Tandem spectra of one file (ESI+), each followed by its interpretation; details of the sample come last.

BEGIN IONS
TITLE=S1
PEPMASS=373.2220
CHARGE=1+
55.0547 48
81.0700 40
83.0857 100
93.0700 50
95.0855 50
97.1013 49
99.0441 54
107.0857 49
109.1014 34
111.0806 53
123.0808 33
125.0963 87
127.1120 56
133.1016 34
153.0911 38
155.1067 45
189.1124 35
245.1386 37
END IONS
Ion formula probably C19H33O7+. A better scan would help confirm this. Confidence 0.86. Retention time: 3.7 min.
Annotated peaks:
55.0547 C4H7+
81.0700 C6H9+
83.0857 C6H11+
93.0700 C7H9+
95.0855 C7H11+
97.1013 C7H13+
99.0441 C5H7O2+
107.0857 C8H11+
109.1014 C8H13+
111.0806 C7H11O+
123.0808 C8H11O+
125.0963 C8H13O+
127.1120 C8H15O+
133.1016 C10H13+
153.0911 C9H13O2+
155.1067 C9H15O2+
189.1124 C9H17O4+
245.1386 C12H21O5+

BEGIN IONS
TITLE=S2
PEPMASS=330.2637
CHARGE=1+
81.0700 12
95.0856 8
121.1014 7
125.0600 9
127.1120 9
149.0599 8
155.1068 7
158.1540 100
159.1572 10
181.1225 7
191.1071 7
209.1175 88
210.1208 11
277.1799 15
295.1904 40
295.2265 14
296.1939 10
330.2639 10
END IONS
Ion C18H36NO4+, likely [M+H]+ of C18H35NO4; structure open. Much of the strong signal is not assigned to this ion. Retention time: 3.7 min.

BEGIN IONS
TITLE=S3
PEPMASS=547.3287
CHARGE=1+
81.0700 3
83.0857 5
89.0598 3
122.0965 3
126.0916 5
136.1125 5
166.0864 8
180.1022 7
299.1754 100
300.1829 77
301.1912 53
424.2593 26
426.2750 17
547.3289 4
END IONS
Ion C32H43N4O4+, likely [M+H]+ of C32H42N4O4; structure open. Confidence 0.76. Retention time: 3.7 min.
Annotated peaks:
83.0857 C6H11+
126.0916 C7H12NO+
136.1125 C9H14N+
166.0864 C9H12NO2+
180.1022 C10H14NO2+
299.1754 C18H23N2O2+
300.1829 C18H24N2O2+•
301.1912 C18H25N2O2+
424.2593 C25H34N3O3+
426.2750 C25H36N3O3+
547.3289 precursor

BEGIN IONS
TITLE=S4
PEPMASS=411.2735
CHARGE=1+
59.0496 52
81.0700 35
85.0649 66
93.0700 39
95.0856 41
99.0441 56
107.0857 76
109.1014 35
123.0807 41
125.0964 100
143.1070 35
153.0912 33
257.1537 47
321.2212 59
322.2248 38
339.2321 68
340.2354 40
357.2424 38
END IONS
Ion C23H39O6+, likely [M+H]+ of C23H38O6; structure open. Confidence 0.86. Retention time: 3.7 min.
Annotated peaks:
59.0496 C3H7O+
81.0700 C6H9+
85.0649 C5H9O+
93.0700 C7H9+
95.0856 C7H11+
99.0441 C5H7O2+
107.0857 C8H11+
109.1014 C8H13+
123.0807 C8H11O+
125.0964 C8H13O+
143.1070 C8H15O2+
153.0912 C9H13O2+
321.2212 C23H29O+
339.2321 C23H31O2+
357.2424 C23H33O3+

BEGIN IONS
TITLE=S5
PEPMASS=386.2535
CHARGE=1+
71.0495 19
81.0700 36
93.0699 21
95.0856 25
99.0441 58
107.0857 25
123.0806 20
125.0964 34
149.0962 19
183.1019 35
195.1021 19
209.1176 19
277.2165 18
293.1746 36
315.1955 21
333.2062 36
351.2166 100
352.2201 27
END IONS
Ion formula probably C20H36NO6+. Confidence 0.85. Retention time: 3.8 min.
Annotated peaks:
71.0495 C4H7O+
81.0700 C6H9+
93.0699 C7H9+
95.0856 C7H11+
99.0441 C5H7O2+
107.0857 C8H11+
123.0806 C8H11O+
125.0964 C8H13O+
149.0962 C10H13O+
183.1019 C10H15O3+
195.1021 C11H15O3+
209.1176 C12H17O3+
277.2165 C18H29O2+
293.1746 C17H25O4+
315.1955 C20H27O3+
333.2062 C20H29O4+
351.2166 C20H31O5+

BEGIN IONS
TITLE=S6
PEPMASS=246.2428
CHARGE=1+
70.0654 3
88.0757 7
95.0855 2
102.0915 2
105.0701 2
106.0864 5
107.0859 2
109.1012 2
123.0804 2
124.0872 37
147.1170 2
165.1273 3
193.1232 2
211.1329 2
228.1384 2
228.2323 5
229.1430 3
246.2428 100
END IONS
Composition C14H32NO2+; not identified further. Retention time: 3.8 min.

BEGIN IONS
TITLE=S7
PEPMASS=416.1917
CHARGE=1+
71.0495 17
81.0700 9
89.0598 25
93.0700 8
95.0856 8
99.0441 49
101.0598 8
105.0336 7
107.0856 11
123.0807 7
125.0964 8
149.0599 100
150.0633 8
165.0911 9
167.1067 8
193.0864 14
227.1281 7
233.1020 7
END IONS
Ion C19H30NO9+, likely [M+NH4]+ of C19H26O9; structure open. Confidence 0.88. Retention time: 3.8 min.
Annotated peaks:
71.0495 C4H7O+
81.0700 C6H9+
89.0598 C4H9O2+
93.0700 C7H9+
95.0856 C7H11+
99.0441 C5H7O2+
101.0598 C5H9O2+
105.0336 C7H5O+
107.0856 C8H11+
123.0807 C8H11O+
125.0964 C8H13O+
149.0599 C9H9O2+
165.0911 C10H13O2+
167.1067 C10H15O2+
193.0864 C11H13O3+
227.1281 C12H19O4+
233.1020 C10H17O6+

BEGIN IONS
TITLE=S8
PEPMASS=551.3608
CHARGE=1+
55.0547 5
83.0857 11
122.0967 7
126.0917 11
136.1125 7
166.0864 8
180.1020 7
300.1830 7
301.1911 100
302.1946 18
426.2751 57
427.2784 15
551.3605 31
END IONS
Ion formula probably C32H47N4O4+. Confidence 0.50. Retention time: 3.8 min.
Annotated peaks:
55.0547 C4H7+
83.0857 C6H11+
122.0967 C8H12N+
126.0917 C7H12NO+
136.1125 C9H14N+
166.0864 C9H12NO2+
180.1020 C10H14NO2+
301.1911 C18H25N2O2+
426.2751 C25H36N3O3+
551.3605 precursor

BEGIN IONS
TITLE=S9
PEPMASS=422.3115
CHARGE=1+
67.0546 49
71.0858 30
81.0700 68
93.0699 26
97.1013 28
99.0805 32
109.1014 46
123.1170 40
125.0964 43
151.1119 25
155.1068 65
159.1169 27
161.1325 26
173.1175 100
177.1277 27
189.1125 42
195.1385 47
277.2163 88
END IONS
Likely the lipid MG 18:1;O3 (C21H40O7, [M+NH4]+). Confidence 0.84. Retention time: 3.8 min.
Annotated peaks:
67.0546 C5H7+
71.0858 C5H11+
81.0700 C6H9+
93.0699 C7H9+
97.1013 C7H13+
99.0805 C6H11O+
109.1014 C8H13+
123.1170 C9H15+
125.0964 C8H13O+
151.1119 C10H15O+
155.1068 C9H15O2+
159.1169 C12H15+
161.1325 C12H17+
173.1175 C9H17O3+
177.1277 C12H17O+
189.1125 C9H17O4+
195.1385 C12H19O2+
277.2163 C18H29O2+

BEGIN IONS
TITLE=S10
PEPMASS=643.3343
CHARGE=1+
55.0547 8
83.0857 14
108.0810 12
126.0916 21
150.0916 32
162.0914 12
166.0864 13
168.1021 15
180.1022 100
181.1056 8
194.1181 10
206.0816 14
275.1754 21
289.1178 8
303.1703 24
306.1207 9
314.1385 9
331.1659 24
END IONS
By mass alone: 150.0916 C9H12NO+, 126.0916 C7H12NO+, 108.0810 C7H10N+, 83.0857 C6H11+, 55.0547 C4H7+. Formula candidates: C33H47N4O9+ (score 0.13, explains 100%). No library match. Retention time: 3.8 min.

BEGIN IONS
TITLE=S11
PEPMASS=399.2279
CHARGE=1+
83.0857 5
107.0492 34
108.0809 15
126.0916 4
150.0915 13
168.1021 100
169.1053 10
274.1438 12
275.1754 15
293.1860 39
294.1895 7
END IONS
Ion C23H31N2O4+, likely [M+H]+ of C23H30N2O4; structure open. Confidence 0.85. Retention time: 3.8 min.
Annotated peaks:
83.0857 C6H11+
107.0492 C7H7O+
108.0809 C7H10N+
150.0915 C9H12NO+
168.1021 C9H14NO2+
274.1438 C16H20NO3+
275.1754 C16H23N2O2+
293.1860 C16H25N2O3+

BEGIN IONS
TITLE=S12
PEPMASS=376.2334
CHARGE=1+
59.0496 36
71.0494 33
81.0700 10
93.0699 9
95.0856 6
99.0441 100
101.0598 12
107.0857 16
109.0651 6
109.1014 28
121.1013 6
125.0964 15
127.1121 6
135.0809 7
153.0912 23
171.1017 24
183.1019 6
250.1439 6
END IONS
Ion C18H34NO7+, likely [M+NH4]+ of C18H30O7; structure open. Confidence 0.86. Retention time: 3.8 min.
Annotated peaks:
59.0496 C3H7O+
71.0494 C4H7O+
81.0700 C6H9+
93.0699 C7H9+
95.0856 C7H11+
99.0441 C5H7O2+
101.0598 C5H9O2+
107.0857 C8H11+
109.0651 C7H9O+
109.1014 C8H13+
121.1013 C9H13+
125.0964 C8H13O+
127.1121 C8H15O+
135.0809 C9H11O+
153.0912 C9H13O2+
171.1017 C9H15O3+
183.1019 C10H15O3+

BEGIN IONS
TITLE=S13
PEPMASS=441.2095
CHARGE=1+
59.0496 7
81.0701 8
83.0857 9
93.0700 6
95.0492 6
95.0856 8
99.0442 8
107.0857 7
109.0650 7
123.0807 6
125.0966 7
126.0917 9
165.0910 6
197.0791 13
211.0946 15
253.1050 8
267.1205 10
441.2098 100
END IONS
Ion formula probably C20H34NaO9+. Retention time: 3.8 min.
Annotated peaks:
59.0496 C3H7O+
81.0701 C6H9+
83.0857 C6H11+
93.0700 C7H9+
95.0492 C6H7O+
95.0856 C7H11+
99.0442 C5H7O2+
107.0857 C8H11+
109.0650 C7H9O+
123.0807 C8H11O+
125.0966 C8H13O+
165.0910 C10H13O2+
197.0791 C8H14NaO4+
211.0946 C9H16NaO4+
253.1050 C11H18NaO5+
267.1205 C12H20NaO5+
441.2098 precursor

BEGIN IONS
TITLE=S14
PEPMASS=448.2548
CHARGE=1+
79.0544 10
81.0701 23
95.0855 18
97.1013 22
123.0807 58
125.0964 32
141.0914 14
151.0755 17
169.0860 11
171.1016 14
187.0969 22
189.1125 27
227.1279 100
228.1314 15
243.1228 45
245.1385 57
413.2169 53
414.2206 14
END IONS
Ion formula probably C21H38NO9+. Retention time: 3.8 min.
Annotated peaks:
79.0544 C6H7+
81.0701 C6H9+
95.0855 C7H11+
97.1013 C7H13+
123.0807 C8H11O+
125.0964 C8H13O+
141.0914 C8H13O2+
151.0755 C9H11O2+
169.0860 C9H13O3+
171.1016 C9H15O3+
187.0969 C9H15O4+
189.1125 C9H17O4+
227.1279 C12H19O4+
243.1228 C12H19O5+
245.1385 C12H21O5+
413.2169 C21H33O8+

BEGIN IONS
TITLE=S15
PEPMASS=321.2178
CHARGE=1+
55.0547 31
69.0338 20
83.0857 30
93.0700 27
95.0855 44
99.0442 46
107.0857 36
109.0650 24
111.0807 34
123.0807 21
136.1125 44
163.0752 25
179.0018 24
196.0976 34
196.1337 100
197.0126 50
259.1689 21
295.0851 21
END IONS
Ion formula probably C18H29N2O3+. A better scan would help confirm this. Confidence 0.79. Retention time: 3.8 min.
Annotated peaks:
55.0547 C4H7+
69.0338 C4H5O+
83.0857 C6H11+
93.0700 C7H9+
95.0855 C7H11+
99.0442 C5H7O2+
107.0857 C8H11+
109.0650 C7H9O+
111.0807 C7H11O+
123.0807 C8H11O+
136.1125 C9H14N+
163.0752 C10H11O2+
196.0976 C10H14NO3+
196.1337 C11H18NO2+
259.1689 C17H23O2+

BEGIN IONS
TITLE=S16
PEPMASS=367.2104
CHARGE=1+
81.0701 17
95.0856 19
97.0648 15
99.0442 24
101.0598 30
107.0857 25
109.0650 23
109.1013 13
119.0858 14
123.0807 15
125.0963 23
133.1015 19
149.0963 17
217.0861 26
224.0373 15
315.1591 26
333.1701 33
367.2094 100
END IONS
Ion C18H32NaO6+, likely [M+Na]+ of C18H32O6; structure open. This ion alone may not settle the call. Confidence 0.73. Retention time: 3.9 min.
Annotated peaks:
81.0701 C6H9+
95.0856 C7H11+
97.0648 C6H9O+
99.0442 C5H7O2+
101.0598 C5H9O2+
107.0857 C8H11+
109.0650 C7H9O+
109.1013 C8H13+
119.0858 C9H11+
123.0807 C8H11O+
125.0963 C8H13O+
133.1015 C10H13+
149.0963 C10H13O+
367.2094 precursor

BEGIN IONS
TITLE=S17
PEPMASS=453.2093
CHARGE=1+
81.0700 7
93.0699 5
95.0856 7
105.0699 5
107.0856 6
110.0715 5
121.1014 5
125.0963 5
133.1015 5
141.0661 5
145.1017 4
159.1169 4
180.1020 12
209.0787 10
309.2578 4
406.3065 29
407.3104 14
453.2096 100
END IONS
Ion C21H34NaO9+, likely [M+Na]+ of C21H34O9; structure open. A better scan would help confirm this. Confidence 0.91. Retention time: 3.9 min.
Annotated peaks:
81.0700 C6H9+
93.0699 C7H9+
95.0856 C7H11+
105.0699 C8H9+
107.0856 C8H11+
121.1014 C9H13+
125.0963 C8H13O+
133.1015 C10H13+
145.1017 C11H13+
159.1169 C12H15+
209.0787 C9H14NaO4+
453.2096 precursor

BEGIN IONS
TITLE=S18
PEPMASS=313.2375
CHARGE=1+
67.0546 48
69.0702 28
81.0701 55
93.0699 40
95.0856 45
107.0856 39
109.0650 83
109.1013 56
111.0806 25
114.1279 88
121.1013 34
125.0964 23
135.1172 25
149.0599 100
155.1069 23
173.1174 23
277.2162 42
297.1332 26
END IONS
Ion C18H33O4+, likely [M+H]+ of C18H32O4; structure open. Confidence 0.73. Retention time: 3.9 min.
Annotated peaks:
67.0546 C5H7+
69.0702 C5H9+
81.0701 C6H9+
93.0699 C7H9+
95.0856 C7H11+
107.0856 C8H11+
109.0650 C7H9O+
109.1013 C8H13+
111.0806 C7H11O+
121.1013 C9H13+
125.0964 C8H13O+
135.1172 C10H15+
149.0599 C9H9O2+
155.1069 C9H15O2+
173.1174 C9H17O3+
277.2162 C18H29O2+

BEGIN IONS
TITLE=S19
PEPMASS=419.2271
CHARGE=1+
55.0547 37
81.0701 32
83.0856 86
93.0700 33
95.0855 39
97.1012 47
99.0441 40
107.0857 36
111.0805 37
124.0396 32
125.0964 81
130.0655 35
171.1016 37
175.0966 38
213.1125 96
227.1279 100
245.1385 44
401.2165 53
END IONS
Ion formula probably C20H35O9+. Retention time: 3.9 min.
Annotated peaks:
55.0547 C4H7+
81.0701 C6H9+
83.0856 C6H11+
93.0700 C7H9+
95.0855 C7H11+
97.1012 C7H13+
99.0441 C5H7O2+
107.0857 C8H11+
111.0805 C7H11O+
125.0964 C8H13O+
171.1016 C9H15O3+
175.0966 C8H15O4+
213.1125 C11H17O4+
227.1279 C12H19O4+
245.1385 C12H21O5+
401.2165 C20H33O8+

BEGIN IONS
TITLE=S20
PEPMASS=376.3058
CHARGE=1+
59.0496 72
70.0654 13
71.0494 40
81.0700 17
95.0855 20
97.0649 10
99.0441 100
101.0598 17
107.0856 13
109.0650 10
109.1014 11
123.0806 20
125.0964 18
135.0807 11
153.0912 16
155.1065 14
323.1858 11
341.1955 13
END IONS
Ion C20H42NO5+, likely [M+NH4]+ of C20H38O5; structure open. Confidence 0.80. Retention time: 3.9 min.
Annotated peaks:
59.0496 C3H7O+
71.0494 C4H7O+
81.0700 C6H9+
95.0855 C7H11+
97.0649 C6H9O+
99.0441 C5H7O2+
101.0598 C5H9O2+
107.0856 C8H11+
109.0650 C7H9O+
109.1014 C8H13+
123.0806 C8H11O+
125.0964 C8H13O+
135.0807 C9H11O+
153.0912 C9H13O2+
155.1065 C9H15O2+

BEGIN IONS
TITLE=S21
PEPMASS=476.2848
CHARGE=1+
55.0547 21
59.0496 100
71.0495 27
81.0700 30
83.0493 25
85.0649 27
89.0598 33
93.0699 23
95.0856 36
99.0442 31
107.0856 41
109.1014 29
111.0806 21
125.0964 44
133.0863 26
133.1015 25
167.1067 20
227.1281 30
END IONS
Ion C23H42NO9+, likely [M+NH4]+ of C23H38O9; structure open. Confidence 0.72. Retention time: 3.9 min.
Annotated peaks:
55.0547 C4H7+
59.0496 C3H7O+
71.0495 C4H7O+
81.0700 C6H9+
83.0493 C5H7O+
85.0649 C5H9O+
89.0598 C4H9O2+
93.0699 C7H9+
95.0856 C7H11+
99.0442 C5H7O2+
107.0856 C8H11+
109.1014 C8H13+
111.0806 C7H11O+
125.0964 C8H13O+
133.0863 C6H13O3+
133.1015 C10H13+
167.1067 C10H15O2+
227.1281 C12H19O4+

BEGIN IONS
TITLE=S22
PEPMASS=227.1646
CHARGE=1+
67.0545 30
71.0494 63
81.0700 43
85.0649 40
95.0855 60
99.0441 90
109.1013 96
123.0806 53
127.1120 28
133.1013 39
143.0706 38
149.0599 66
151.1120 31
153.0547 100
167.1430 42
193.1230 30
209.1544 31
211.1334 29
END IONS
Composition C13H23O3+; not identified further. Confidence 1.00. Retention time: 3.9 min.
Annotated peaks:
67.0545 C5H7+
71.0494 C4H7O+
81.0700 C6H9+
85.0649 C5H9O+
95.0855 C7H11+
99.0441 C5H7O2+
109.1013 C8H13+
123.0806 C8H11O+
127.1120 C8H15O+
133.1013 C10H13+
143.0706 C7H11O3+
151.1120 C10H15O+
167.1430 C11H19O+
193.1230 C12H17O2+
209.1544 C13H21O2+
211.1334 C12H19O3+

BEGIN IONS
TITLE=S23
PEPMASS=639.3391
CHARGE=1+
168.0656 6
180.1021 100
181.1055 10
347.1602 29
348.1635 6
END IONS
Ion C34H47N4O8+, likely [M+H]+ of C34H46N4O8; structure open. Likely class: Tetrapyrroles and derivatives. Confidence 0.77. Retention time: 3.9 min.
Annotated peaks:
168.0656 C8H10NO3+
180.1021 C10H14NO2+
347.1602 C18H23N2O5+

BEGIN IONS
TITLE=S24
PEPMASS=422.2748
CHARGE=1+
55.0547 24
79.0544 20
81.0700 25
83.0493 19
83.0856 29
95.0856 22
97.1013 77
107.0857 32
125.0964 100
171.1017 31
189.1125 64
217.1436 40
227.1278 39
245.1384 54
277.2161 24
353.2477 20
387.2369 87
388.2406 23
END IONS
Ion formula probably C20H40NO8+. Retention time: 3.9 min.
Annotated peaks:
55.0547 C4H7+
79.0544 C6H7+
81.0700 C6H9+
83.0493 C5H7O+
83.0856 C6H11+
95.0856 C7H11+
97.1013 C7H13+
107.0857 C8H11+
125.0964 C8H13O+
171.1017 C9H15O3+
189.1125 C9H17O4+
217.1436 C11H21O4+
227.1278 C12H19O4+
245.1384 C12H21O5+
277.2161 C18H29O2+

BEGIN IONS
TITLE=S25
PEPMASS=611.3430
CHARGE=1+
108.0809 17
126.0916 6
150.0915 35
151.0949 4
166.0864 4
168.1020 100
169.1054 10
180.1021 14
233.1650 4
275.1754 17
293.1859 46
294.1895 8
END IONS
Ion formula probably C33H47N4O7+. Confidence 0.85. Retention time: 3.9 min.
Annotated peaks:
108.0809 C7H10N+
126.0916 C7H12NO+
150.0915 C9H12NO+
168.1020 C9H14NO2+
180.1021 C10H14NO2+
275.1754 C16H23N2O2+
293.1859 C16H25N2O3+

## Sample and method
Species: Homo sapiens
Acquired on: Q Exactive
Study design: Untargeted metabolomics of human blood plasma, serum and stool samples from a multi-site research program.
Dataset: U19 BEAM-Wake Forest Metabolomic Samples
Tags: Serum, Plasma, Fecal
